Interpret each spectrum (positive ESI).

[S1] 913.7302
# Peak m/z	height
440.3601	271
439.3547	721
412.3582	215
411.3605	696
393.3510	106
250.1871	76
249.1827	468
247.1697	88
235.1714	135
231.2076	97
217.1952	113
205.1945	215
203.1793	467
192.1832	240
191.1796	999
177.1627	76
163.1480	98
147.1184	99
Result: Small ions: 163.1480 C12H19+. Retention 7.2 min.

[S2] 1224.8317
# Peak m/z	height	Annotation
1224.8407	999	precursor
1223.3267	21
1223.0081	31
1222.0210	40
1204.8823	20
751.6111	44
739.3860	18
648.3906	18
607.3715	20
471.3288	18
445.2364	17
425.3234	20
358.1695	18
301.3016	21
236.1341	19
171.1640	19
131.0067	21
97.1021	24	C7H13+
Result: Tentatively CC=CCC(C)C(O)C1C(=O)NC(CC)C(=O)N(C)CC(=O)N(C)C(C(C)CC)C(=O)NC(C(C)C)C(=O)N(C)C(CC(C)C)C(=O)NC(C)C(=O)NC(C)C(=O)N(C)C(CC(C)C)C(=O)N(C)C(CC(C)C)C(=O)N(C)C(C(C)C)C(=O)N1C or a related isomer (C62H111N11O12, [M+Na]+). Likely class: Peptidomimetics. Estimated probability 0.52. Retention 7.1 min.
Structure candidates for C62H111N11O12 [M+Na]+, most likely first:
  Isocyclosporin A, CC=CCC(C)C1OC(=O)C(C(C)C)N(C)C(=O)C(CC(C)C)N(C)C(=O)C(CC(C)C)N(C)C(=O)C(C)NC(=O)C(C)NC(=O)C(CC(C)C)N(C)C(=O)C(C(C)C)NC(=O)C(CC(C)C)N(C)C(=O)CN(C)C(=O)C(CC)NC(=O)C1NC 0.07
  CC=CCC(C)C(O)C1C(=O)NC(CC)C(=O)N(C)CC(=O)N(C)C(C(C)CC)C(=O)NC(C(C)C)C(=O)N(C)C(CC(C)C)C(=O)NC(C)C(=O)NC(C)C(=O)N(C)C(CC(C)C)C(=O)N(C)C(CC(C)C)C(=O)N(C)C(C(C)C)C(=O)N1C 0.05
  CC=CCC(C)C(O)C1C(=O)NC(CC)C(=O)N(C)CC(=O)N(C)C(CCC(C)C)C(=O)NC(C(C)C)C(=O)N(C)C(CC(C)C)C(=O)NC(C)C(=O)NCC(=O)N(C)C(CC(C)C)C(=O)N(C)C(CC(C)C)C(=O)N(C)C(C(C)C)C(=O)N1C 0.04
  not listed 0.84

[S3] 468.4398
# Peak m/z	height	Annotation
468.4418	262	precursor
370.3529	42
369.3546	220
368.3514	999	C23H46NO2+ (loss of C6H12O)
329.3255	33
328.3199	114	C20H42NO2+ (loss of C9H16O)
312.2976	148
311.2936	728	C20H39O2+ (loss of C9H19NO)
184.1682	30
123.1174	49	C9H15+
102.0924	195	C5H12NO+
Result: Tentatively CCCCCCCCCCCCCCCCCC(=O)OCCN1C(C)(C)CC(O)CC1(C)C or a related isomer (C29H57NO3, [M+H]+). Estimated probability 0.63. Retention 7.3 min.
Structure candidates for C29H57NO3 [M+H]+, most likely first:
  CCCCCCCCCCCCCCCCCC(=O)OCCN1C(C)(C)CC(O)CC1(C)C 0.63
  not listed 0.37

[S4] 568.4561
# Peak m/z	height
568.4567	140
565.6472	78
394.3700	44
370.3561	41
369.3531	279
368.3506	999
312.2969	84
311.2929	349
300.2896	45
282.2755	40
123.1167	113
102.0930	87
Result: Tentative composition C33H62NO6+. This scan alone may not settle the call. Retention 7.3 min.

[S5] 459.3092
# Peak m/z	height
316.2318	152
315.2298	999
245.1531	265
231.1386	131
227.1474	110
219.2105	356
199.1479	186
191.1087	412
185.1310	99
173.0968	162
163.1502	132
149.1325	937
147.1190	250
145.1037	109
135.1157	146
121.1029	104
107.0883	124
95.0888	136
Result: Composition C28H43O5+; not identified further. This scan alone may not settle the call. Retention 7.3 min.

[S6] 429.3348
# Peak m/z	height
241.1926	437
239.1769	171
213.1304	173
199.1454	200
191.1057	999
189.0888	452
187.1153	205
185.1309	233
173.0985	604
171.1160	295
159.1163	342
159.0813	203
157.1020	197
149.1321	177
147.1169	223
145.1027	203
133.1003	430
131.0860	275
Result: Composition C28H45O3+; not identified further. This scan alone may not settle the call. Much of the strong signal is not assigned to this ion. Retention 7.4 min.

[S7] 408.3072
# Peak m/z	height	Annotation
266.1688	123
251.1782	194
251.1459	168
250.1768	999	C13H25NNaO2+ (loss of C9H18O2)
248.1676	121
221.1286	116
208.1213	130
206.1548	305	C13H20NO+
205.1215	188	C13H17O2+
192.1377	297	C12H18NO+
191.1063	270	C12H15O2+
178.1177	452
173.0967	258	C12H13O+
164.1079	136	C10H14NO+
150.0873	187
136.0710	114
122.0591	145
108.0457	219
Result: Tentative composition C22H43NNaO4+. This scan alone may not settle the call. Estimated probability 0.82. Retention 7.7 min.

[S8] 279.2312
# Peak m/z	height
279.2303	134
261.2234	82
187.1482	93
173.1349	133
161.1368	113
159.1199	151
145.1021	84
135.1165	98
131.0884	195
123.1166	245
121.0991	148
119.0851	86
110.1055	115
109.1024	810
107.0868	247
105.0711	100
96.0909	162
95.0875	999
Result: Composition C18H31O2+; not identified further. This scan alone may not settle the call. Much of the strong signal is not assigned to this ion. Retention 7.0 min.

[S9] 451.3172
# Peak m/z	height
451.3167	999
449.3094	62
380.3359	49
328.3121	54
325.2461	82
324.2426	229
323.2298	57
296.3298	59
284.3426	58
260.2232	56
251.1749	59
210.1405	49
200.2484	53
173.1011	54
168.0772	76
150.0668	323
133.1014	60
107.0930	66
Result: Tentative composition C28H44NaO3+. This scan alone may not settle the call. Retention 7.5 min.

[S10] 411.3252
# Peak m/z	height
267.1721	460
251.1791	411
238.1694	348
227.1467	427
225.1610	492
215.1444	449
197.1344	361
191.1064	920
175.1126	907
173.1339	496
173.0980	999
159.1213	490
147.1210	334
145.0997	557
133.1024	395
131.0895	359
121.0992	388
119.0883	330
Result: Tentative composition C28H43O2+. Much of the strong signal is not assigned to this ion. Retention 7.3 min.

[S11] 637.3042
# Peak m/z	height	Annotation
637.3043	247	precursor
583.2507	65
582.2437	373
581.2426	999	C29H43O8P2+ (loss of C4H8)
526.1846	125
525.1788	484	C25H35O8P2+ (loss of C8H16)
469.1159	127	C21H27O8P2+ (loss of C12H24)
394.0909	74
393.0854	538	C15H23O8P2+
338.0266	54
337.0232	401	C11H15O8P2+
295.1071	50	C8H25O7P2+
283.1060	22
239.0485	59
147.1161	104	C11H15+
Result: Tentative composition C33H51O8P2+. Estimated probability 0.58. Retention 7.5 min.
Structure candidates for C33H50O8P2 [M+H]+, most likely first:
  CC(C)(C)c1ccc(OP2(=O)OCC3(CO2)COP(=O)(Oc2ccc(C(C)(C)C)cc2C(C)(C)C)OC3)c(C(C)(C)C)c1 0.47
  not listed 0.53

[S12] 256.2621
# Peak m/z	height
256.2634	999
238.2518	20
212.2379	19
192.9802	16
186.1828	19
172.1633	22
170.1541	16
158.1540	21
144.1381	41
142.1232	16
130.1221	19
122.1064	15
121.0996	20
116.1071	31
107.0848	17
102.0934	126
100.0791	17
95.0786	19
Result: C16H34NO+; most likely C16H33NO as [M+H]+. No structure assigned. Retention 7.2 min.

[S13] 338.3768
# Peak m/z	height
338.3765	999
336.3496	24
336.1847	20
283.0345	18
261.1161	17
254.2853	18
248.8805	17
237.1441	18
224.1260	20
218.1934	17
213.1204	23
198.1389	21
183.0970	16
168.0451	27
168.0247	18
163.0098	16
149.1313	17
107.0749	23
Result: Tentative composition C23H48N+. This scan alone may not settle the call. Retention 7.5 min.

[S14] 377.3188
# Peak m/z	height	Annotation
377.3187	492	precursor
253.1948	65	C19H25+ (loss of C9H16)
252.1842	91
251.1798	97	C19H23+ (loss of C9H18)
237.1638	67	C18H21+ (loss of C10H20)
225.1626	54
211.1494	57	C16H19+ (loss of C12H22)
199.1497	50
197.1322	80	C15H17+ (loss of C13H24)
183.1159	70
171.1177	90	C13H15+
160.1220	52
159.1171	605	C12H15+
158.1045	93
157.1015	999	C12H13+
149.1327	119	C11H17+
142.0787	99
135.1192	48
Result: Tentative composition C28H41+. Estimated probability 0.75. Retention 7.2 min.

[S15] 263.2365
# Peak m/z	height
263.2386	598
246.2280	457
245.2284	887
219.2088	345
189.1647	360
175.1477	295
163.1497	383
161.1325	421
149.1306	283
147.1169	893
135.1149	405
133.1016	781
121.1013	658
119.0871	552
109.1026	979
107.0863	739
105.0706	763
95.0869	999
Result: Composition C18H31O+; not identified further. This scan alone may not settle the call. Retention 7.4 min.

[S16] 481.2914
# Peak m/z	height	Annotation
481.2907	999	precursor
373.2362	25
357.2290	14
356.2261	143
355.2236	567	C21H32NaO3+ (loss of C7H10O2)
Result: C28H42NaO5+; most likely C28H42O5 as [M+Na]+. No structure assigned. Estimated probability 0.79. Retention 7.3 min.
Structure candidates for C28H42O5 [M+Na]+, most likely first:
  Chaxine B, CC(C)C(C)C=CC(C)C1CCC2C(=CC(=O)OC3(C)CCC(O)CC3=O)C(=O)CCC21C 0.30
  CC(C)C(C)C=CC(C)C1CCC2C(=CC(=O)OC3CCC(C)(O)C(=O)C3)C(=O)CCC21C 0.03
  not listed 0.67

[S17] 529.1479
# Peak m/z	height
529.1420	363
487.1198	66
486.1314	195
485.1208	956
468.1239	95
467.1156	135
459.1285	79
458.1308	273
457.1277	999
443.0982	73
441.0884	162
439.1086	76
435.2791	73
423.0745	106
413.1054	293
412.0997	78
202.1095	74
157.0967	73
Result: Tentative composition C30H25O9+. This scan alone may not settle the call. Retention 6.9 min.

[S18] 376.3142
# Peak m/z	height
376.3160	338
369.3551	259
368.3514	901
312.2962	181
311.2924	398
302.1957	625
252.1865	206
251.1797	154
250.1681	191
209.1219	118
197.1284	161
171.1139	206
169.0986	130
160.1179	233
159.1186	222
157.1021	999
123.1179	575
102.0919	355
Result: Small ions: 157.1021 C12H13+, 123.1179 C9H15+, 102.0919 C5H12NO+. Retention 6.9 min.

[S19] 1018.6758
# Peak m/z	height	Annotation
1018.6779	999	precursor
1016.6788	22
1015.6797	22
930.5837	40	C49H80N5O12+ (loss of C4H12N2)
773.5309	31
772.5311	29
745.4872	23
744.4850	45	C35H66N7O10+
660.2872	23	C33H44N2O12+•
659.2755	46
637.3209	26
477.3133	29	C30H41N2O3+
443.2154	24
387.1886	21
385.3846	24	C28H49+
384.3759	40	C28H48+•
241.1555	23	C12H21N2O3+
201.1695	23
Result: Tentative composition C53H92N7O12+. Estimated probability 0.55. Retention 7.5 min.

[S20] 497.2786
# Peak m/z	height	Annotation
497.2783	999	precursor
495.3127	25
478.3136	26
453.3081	22
442.2109	65
441.2163	366	C24H35NaO4P+ (loss of C4H8)
395.2246	60
385.1574	34
368.2566	19
355.2662	20
340.2624	32
270.2153	24
255.1714	50
235.0518	21
184.1386	34
184.0669	20
159.1249	26
143.1191	24
Result: C28H43NaO4P+; most likely C28H43O4P as [M+Na]+. No structure assigned. This ion alone may not settle the call. Estimated probability 0.84. Retention 7.1 min.

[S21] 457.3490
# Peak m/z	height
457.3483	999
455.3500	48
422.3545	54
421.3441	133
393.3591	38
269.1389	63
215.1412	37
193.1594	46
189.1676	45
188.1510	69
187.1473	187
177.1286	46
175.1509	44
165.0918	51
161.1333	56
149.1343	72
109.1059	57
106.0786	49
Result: Small ions: 161.1333 C12H17+. Retention 7.4 min.

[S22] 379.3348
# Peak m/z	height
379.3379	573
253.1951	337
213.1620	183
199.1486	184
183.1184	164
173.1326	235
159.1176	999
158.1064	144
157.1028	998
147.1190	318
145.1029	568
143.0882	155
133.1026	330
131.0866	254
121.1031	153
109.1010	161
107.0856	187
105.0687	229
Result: Composition C28H43+; not identified further. This scan alone may not settle the call. Retention 7.4 min.

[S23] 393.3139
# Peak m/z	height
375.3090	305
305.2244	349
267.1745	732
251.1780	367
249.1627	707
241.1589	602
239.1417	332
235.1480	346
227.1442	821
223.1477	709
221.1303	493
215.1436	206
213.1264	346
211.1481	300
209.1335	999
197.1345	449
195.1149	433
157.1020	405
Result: Tentative composition C28H41O+. This ion alone may not settle the call. Retention 7.6 min.

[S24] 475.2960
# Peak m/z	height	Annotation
419.2330	34
365.1760	22
364.1743	176
363.1714	612	C20H28O4P+ (loss of C8H16)
308.1122	165
307.1089	966	C16H20O4P+ (loss of C12H24)
307.0556	20
269.0572	21
253.0497	26
252.0501	154
251.0466	999	C12H12O4P+
147.1182	25
Result: C28H44O4P+; most likely C28H43O4P as [M+H]+. No structure assigned. Estimated probability 0.90. Retention 7.0 min.
Structure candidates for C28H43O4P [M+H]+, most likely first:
  bis(2,4-ditert-butylphenyl) hydrogen phosphate, CC(C)(C)c1ccc(OP(=O)(O)Oc2ccc(C(C)(C)C)cc2C(C)(C)C)c(C(C)(C)C)c1 0.30
  bis(2,6-ditert-butylphenyl) hydrogen phosphate, CC(C)(C)c1cccc(C(C)(C)C)c1OP(=O)(O)Oc1c(C(C)(C)C)cccc1C(C)(C)C 0.07
  CC(C)(C)CC(C)(C)c1ccc(OP(=O)(O)Oc2ccc(C(C)(C)CC(C)(C)C)cc2)cc1 0.04
  bis(3,5-ditert-butylphenyl) hydrogen phosphate, CC(C)(C)c1cc(OP(=O)(O)Oc2cc(C(C)(C)C)cc(C(C)(C)C)c2)cc(C(C)(C)C)c1 0.03
  not listed 0.56

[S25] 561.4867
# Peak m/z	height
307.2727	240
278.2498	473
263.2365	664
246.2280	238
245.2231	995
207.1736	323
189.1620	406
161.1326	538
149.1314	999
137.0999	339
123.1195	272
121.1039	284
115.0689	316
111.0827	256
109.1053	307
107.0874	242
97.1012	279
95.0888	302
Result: Tentative composition C36H65O4+. Much of the strong signal is not assigned to this ion. Retention 7.4 min.

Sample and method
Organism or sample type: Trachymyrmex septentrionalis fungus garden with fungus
Acquired on: maXis
Study design: Fungus gardens of the ant Trachymyrmex septentrionalis colonized with the fungal strain JKS1884 were deconstructed into many sub-samples and extracted for metabolomics. The design maps chemistry across fungus garden pieces, with ants, blanks and standards as controls.
Run details: material: fungus garden; method: C18 reverse phase, ESI positive, maXis Q-TOF; strain: JKS1884; extract: dichloromethane-methanol 2:1
Study: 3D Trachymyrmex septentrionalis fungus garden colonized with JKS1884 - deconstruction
